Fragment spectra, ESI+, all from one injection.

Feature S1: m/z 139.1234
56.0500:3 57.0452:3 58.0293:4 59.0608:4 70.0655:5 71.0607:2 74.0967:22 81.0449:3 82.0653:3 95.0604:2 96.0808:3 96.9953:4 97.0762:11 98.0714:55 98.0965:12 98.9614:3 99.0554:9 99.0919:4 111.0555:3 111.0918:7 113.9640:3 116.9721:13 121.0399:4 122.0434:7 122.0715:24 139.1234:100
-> Ion formula probably C8H15N2+. The call may need more than this one scan. Retention time: 7.3 min.

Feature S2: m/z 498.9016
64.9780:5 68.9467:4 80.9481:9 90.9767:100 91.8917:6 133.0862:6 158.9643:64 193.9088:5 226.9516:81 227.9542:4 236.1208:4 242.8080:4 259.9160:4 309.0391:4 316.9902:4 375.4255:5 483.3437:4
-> Likely salt cluster ion: C7H3O10F6Na6+. Retention time: 7.3 min.

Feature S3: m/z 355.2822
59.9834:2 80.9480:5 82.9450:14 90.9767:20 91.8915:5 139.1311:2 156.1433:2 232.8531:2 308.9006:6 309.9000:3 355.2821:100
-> Composition C19H40NaO4+; not identified further. Another ion of the same compound would help confirm this. Retention time: 7.3 min.

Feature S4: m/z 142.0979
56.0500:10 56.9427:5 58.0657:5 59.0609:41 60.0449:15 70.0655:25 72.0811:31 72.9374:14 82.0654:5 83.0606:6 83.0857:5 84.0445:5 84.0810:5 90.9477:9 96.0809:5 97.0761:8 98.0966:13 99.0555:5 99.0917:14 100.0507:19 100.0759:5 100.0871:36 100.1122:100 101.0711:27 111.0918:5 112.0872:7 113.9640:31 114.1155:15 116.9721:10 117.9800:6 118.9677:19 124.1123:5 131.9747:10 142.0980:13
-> Composition C6H12N3O+; not identified further. Retention time: 7.4 min.
Peak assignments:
  142.0980 = C6H12N3O+ precursor
  112.0872 = C5H10N3+
  101.0711 = C4H9N2O+
  100.0871 = C4H10N3+
  100.0759 = C5H10NO+
  100.0507 = C3H6N3O+
  99.0917 = C5H11N2+
  99.0555 = C4H7N2O+
  97.0761 = C5H9N2+
  84.0810 = C5H10N+
  84.0445 = C4H6NO+
  83.0606 = C4H7N2+
  82.0654 = C5H8N+
  72.0811 = C4H10N+
  70.0655 = C4H8N+
  60.0449 = C2H6NO+
  59.0609 = C2H7N2+
  58.0657 = C3H8N+
  56.0500 = C3H6N+

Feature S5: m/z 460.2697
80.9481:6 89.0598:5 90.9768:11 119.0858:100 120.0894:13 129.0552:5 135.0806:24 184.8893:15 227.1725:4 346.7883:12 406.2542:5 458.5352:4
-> Fragments with one fitting formula: 135.0806 C9H11O+, 119.0858 C9H11+. Tentative formulas, best first: C26H38NO6+ (score 0.14, explains 37%). Retention time: 7.4 min.

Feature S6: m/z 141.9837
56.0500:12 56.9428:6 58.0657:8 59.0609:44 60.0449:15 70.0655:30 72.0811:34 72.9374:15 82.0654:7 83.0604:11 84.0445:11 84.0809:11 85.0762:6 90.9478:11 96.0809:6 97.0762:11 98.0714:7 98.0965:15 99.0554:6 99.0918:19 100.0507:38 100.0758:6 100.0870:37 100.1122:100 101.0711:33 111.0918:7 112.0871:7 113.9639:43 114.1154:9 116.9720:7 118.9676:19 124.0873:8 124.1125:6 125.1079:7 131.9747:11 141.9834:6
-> No annotation. Retention time: 7.4 min.

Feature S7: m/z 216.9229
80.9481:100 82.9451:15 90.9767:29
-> Likely salt cluster ion: C2O2ClF3Na3+. Retention time: 7.4 min.

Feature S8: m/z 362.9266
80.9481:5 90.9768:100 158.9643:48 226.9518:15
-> Likely salt cluster ion: C5H5O10Na6+. Retention time: 7.4 min.

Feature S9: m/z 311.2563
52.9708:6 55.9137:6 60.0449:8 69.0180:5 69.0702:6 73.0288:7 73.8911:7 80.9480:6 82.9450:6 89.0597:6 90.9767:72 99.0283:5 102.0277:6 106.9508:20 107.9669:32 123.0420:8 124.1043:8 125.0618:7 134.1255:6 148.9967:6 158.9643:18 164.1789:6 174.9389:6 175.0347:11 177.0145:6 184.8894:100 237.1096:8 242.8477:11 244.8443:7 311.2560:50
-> Composition C17H36NaO3+; not identified further. Another ion of the same compound would help confirm this. Much of the strong signal is not assigned to this ion. Retention time: 7.4 min.

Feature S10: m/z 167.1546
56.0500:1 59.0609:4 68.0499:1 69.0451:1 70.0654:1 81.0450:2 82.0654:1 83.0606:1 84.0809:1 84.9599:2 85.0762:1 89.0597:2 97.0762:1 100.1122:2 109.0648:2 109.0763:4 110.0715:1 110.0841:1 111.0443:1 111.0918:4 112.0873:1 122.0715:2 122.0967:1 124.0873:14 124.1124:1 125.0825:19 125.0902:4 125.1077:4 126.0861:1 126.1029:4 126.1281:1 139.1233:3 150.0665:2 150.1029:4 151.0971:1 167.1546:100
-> Ion formula probably C10H19N2+. The call may need more than this one scan. Retention time: 7.4 min.

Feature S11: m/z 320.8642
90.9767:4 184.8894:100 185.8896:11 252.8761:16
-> Reads as inorganic or metal-containing ion. Retention time: 7.4 min.

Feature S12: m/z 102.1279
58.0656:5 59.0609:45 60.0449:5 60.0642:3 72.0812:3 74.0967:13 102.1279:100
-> Composition C6H16N+; not identified further. Retention time: 7.4 min.

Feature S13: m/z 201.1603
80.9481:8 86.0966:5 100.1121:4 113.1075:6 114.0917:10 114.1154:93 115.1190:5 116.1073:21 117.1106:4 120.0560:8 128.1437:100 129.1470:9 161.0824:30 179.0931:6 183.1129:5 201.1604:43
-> Ion formula probably C10H21N2O2+. The call may need more than this one scan. Retention time: 7.5 min.
Peak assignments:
  201.1604 = C10H21N2O2+ precursor
  128.1437 = C8H18N+
  116.1073 = C6H14NO+
  114.0917 = C6H12NO+
  113.1075 = C6H13N2+
  100.1121 = C6H14N+
  86.0966 = C5H12N+

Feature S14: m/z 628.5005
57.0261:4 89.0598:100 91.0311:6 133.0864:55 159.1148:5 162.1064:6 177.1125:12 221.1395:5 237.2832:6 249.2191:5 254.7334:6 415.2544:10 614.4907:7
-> [M+NH4]+ of C32H66O10; a weak lead is CCCCCCCCCCCCCCOCCOCCOCCOCCOCCOCCOCCOCCOCCO or something close to it. Likely class: Organooxygen compounds. Retention time: 7.5 min.
Ranked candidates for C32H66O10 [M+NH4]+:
  0.64 CCCCCCCCCCCCCCOCCOCCOCCOCCOCCOCCOCCOCCOCCO
  0.36 something else
Peak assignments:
  415.2544 = C18H39O10+
  221.1395 = C10H21O5+
  177.1125 = C8H17O4+
  133.0864 = C6H13O3+
  89.0598 = C4H9O2+

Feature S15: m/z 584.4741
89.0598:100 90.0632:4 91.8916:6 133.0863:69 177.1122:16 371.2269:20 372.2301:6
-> [M+NH4]+ of C30H62O9; a weak lead is CCCCCCCCCCCCCCOCCOCCOCCOCCOCCOCCOCCOCCO or something close to it. Likely class: Organooxygen compounds. Retention time: 7.5 min.
Ranked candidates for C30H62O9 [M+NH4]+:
  0.59 CCCCCCCCCCCCCCOCCOCCOCCOCCOCCOCCOCCOCCO
  0.41 something else
Peak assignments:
  177.1122 = C8H17O4+
  133.0863 = C6H13O3+
  89.0598 = C4H9O2+

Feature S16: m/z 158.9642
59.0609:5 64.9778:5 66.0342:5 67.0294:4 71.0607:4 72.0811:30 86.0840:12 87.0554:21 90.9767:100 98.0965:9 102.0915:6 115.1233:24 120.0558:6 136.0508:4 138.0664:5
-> No confident match or formula. Retention time: 7.5 min.

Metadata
MS platform: Q Exactive
Run type: pooled QC
Title: Nicotine Feeding Response Metabolomics
